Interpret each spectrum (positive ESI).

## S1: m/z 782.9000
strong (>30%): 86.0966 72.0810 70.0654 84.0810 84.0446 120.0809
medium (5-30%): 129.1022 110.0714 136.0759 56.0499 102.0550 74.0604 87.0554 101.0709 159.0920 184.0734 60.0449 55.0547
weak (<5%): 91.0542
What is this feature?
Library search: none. Formula: undetermined. Low-mass fragments fit 159.0920 C10H11N2+, 136.0759 C8H10NO+, 129.1022 C6H13N2O+, 120.0809 C8H10N+, 110.0714 C5H8N3+, 102.0550 C4H8NO2+, 101.0709 C4H9N2O+, 87.0554 C3H7N2O+, 86.0966 C5H12N+, 84.0810 C5H10N+, 84.0446 C4H6NO+, 74.0604 C3H8NO+, 72.0810 C4H10N+, 70.0654 C4H8N+, 60.0449 C2H6NO+, 56.0499 C3H6N+, 55.0547 C4H7+. Often a marker: 136.0759 (tyrosine immonium), 120.0809 (phenylalanine immonium), 110.0714 (histidine immonium); isomers are possible. Retention time: 322 s.

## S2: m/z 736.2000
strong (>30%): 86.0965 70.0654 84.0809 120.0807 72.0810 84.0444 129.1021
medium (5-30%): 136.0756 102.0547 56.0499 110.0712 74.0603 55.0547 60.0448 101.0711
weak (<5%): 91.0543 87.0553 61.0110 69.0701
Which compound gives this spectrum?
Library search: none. Candidate ion formulas, none certain: C23H38N5O22+, score 0.17. Low-mass fragments fit 136.0756 C8H10NO+, 129.1021 C6H13N2O+, 120.0807 C8H10N+, 110.0712 C5H8N3+, 102.0547 C4H8NO2+, 101.0711 C4H9N2O+, 86.0965 C5H12N+, 84.0809 C5H10N+, 84.0444 C4H6NO+, 74.0603 C3H8NO+, 72.0810 C4H10N+, 70.0654 C4H8N+, 60.0448 C2H6NO+, 56.0499 C3H6N+, 55.0547 C4H7+. Often a marker: 136.0756 (tyrosine immonium), 120.0807 (phenylalanine immonium), 110.0712 (histidine immonium); isomers are possible. Retention time: 270 s.

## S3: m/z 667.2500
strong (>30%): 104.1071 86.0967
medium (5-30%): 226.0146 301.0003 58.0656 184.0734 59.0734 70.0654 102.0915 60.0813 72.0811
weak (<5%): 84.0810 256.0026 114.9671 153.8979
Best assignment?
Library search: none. Candidate ion formulas, none certain: C35H43N2O7S2+, score 0.16. Low-mass fragments fit 104.1071 C5H14NO+, 102.0915 C5H12NO+, 86.0967 C5H12N+, 72.0811 C4H10N+, 70.0654 C4H8N+, 60.0813 C3H10N+, 58.0656 C3H8N+. Often a marker: 104.1071 (choline); isomers are possible. Retention time: 362 s.

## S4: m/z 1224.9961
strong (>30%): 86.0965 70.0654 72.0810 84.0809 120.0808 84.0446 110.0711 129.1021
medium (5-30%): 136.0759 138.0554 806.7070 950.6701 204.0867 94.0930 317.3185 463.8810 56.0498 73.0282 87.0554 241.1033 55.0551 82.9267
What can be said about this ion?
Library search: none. Formula: undetermined. Low-mass fragments fit 138.0554 C7H8NO2+, 136.0759 C8H10NO+, 129.1021 C6H13N2O+, 120.0808 C8H10N+, 110.0711 C5H8N3+, 87.0554 C3H7N2O+, 86.0965 C5H12N+, 84.0809 C5H10N+, 84.0446 C4H6NO+, 73.0282 C3H5O2+, 72.0810 C4H10N+, 70.0654 C4H8N+, 56.0498 C3H6N+. Often a marker: 136.0759 (tyrosine immonium), 120.0808 (phenylalanine immonium), 110.0711 (histidine immonium); isomers are possible. Retention time: 308 s.

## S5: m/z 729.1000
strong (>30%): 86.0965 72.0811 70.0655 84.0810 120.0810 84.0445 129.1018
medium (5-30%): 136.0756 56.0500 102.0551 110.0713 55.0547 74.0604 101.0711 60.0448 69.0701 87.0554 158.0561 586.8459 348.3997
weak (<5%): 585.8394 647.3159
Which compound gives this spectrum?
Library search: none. Formula: undetermined. Low-mass fragments fit 136.0756 C8H10NO+, 129.1018 C6H13N2O+, 120.0810 C8H10N+, 110.0713 C5H8N3+, 102.0551 C4H8NO2+, 101.0711 C4H9N2O+, 87.0554 C3H7N2O+, 86.0965 C5H12N+, 84.0810 C5H10N+, 84.0445 C4H6NO+, 74.0604 C3H8NO+, 72.0811 C4H10N+, 70.0655 C4H8N+, 69.0701 C5H9+, 60.0448 C2H6NO+, 56.0500 C3H6N+, 55.0547 C4H7+. Often a marker: 136.0756 (tyrosine immonium), 120.0810 (phenylalanine immonium), 86.0965 (leucine or isoleucine immonium); isomers are possible. Retention time: 321 s.

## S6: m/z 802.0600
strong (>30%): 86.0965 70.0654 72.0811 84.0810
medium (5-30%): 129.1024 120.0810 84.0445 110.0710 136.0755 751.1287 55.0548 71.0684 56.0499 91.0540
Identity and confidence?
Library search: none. Formula: undetermined. Low-mass fragments fit 136.0755 C8H10NO+, 129.1024 C6H13N2O+, 120.0810 C8H10N+, 110.0710 C5H8N3+, 91.0540 C7H7+, 86.0965 C5H12N+, 84.0810 C5H10N+, 84.0445 C4H6NO+, 72.0811 C4H10N+, 70.0654 C4H8N+, 56.0499 C3H6N+. Often a marker: 120.0810 (phenylalanine immonium), 86.0965 (leucine or isoleucine immonium), 84.0810 (lysine or pipecolate immonium); isomers are possible. Retention time: 359 s.

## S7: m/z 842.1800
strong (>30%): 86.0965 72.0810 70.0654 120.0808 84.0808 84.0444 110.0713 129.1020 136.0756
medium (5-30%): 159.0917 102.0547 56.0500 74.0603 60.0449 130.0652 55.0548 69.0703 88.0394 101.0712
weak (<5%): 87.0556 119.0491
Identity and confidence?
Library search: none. Formula: undetermined. Low-mass fragments fit 159.0917 C10H11N2+, 136.0756 C8H10NO+, 130.0652 C9H8N+, 129.1020 C6H13N2O+, 120.0808 C8H10N+, 110.0713 C5H8N3+, 102.0547 C4H8NO2+, 101.0712 C4H9N2O+, 88.0394 C3H6NO2+, 86.0965 C5H12N+, 84.0808 C5H10N+, 84.0444 C4H6NO+, 74.0603 C3H8NO+, 72.0810 C4H10N+, 70.0654 C4H8N+, 69.0703 C5H9+, 60.0449 C2H6NO+, 56.0500 C3H6N+. Often a marker: 159.0917 (tryptophan immonium), 136.0756 (tyrosine immonium), 120.0808 (phenylalanine immonium); isomers are possible. Retention time: 308 s.

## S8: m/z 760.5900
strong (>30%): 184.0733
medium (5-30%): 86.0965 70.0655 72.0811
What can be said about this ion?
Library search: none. Formula: undetermined. Low-mass fragments fit 86.0965 C5H12N+, 72.0811 C4H10N+, 70.0655 C4H8N+. Retention time: 389 s.

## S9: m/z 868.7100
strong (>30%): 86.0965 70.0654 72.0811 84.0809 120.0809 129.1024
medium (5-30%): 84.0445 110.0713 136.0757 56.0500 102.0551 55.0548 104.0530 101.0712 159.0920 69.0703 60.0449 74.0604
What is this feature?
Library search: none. Formula: undetermined. Low-mass fragments fit 159.0920 C10H11N2+, 136.0757 C8H10NO+, 129.1024 C6H13N2O+, 120.0809 C8H10N+, 110.0713 C5H8N3+, 102.0551 C4H8NO2+, 101.0712 C4H9N2O+, 86.0965 C5H12N+, 84.0809 C5H10N+, 84.0445 C4H6NO+, 74.0604 C3H8NO+, 72.0811 C4H10N+, 70.0654 C4H8N+, 69.0703 C5H9+, 60.0449 C2H6NO+, 56.0500 C3H6N+. Often a marker: 136.0757 (tyrosine immonium), 120.0809 (phenylalanine immonium), 110.0713 (histidine immonium); isomers are possible. Retention time: 322 s.

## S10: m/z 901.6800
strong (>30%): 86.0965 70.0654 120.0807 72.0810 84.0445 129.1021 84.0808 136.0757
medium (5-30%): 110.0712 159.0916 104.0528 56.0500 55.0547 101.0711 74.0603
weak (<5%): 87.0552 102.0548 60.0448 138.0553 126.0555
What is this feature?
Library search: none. Formula: undetermined. Low-mass fragments fit 159.0916 C10H11N2+, 136.0757 C8H10NO+, 129.1021 C6H13N2O+, 120.0807 C8H10N+, 110.0712 C5H8N3+, 101.0711 C4H9N2O+, 86.0965 C5H12N+, 84.0808 C5H10N+, 84.0445 C4H6NO+, 74.0603 C3H8NO+, 72.0810 C4H10N+, 70.0654 C4H8N+, 56.0500 C3H6N+, 55.0547 C4H7+. Often a marker: 136.0757 (tyrosine immonium), 120.0807 (phenylalanine immonium), 110.0712 (histidine immonium); isomers are possible. Retention time: 309 s.

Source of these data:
Sample origin: Mus musculus
Instrument: Q Exactive
Preparation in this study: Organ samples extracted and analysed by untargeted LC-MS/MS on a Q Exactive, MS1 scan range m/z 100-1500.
Sex: female
Material: thymus
Study: ABX 3D Mouse Plates 22-28
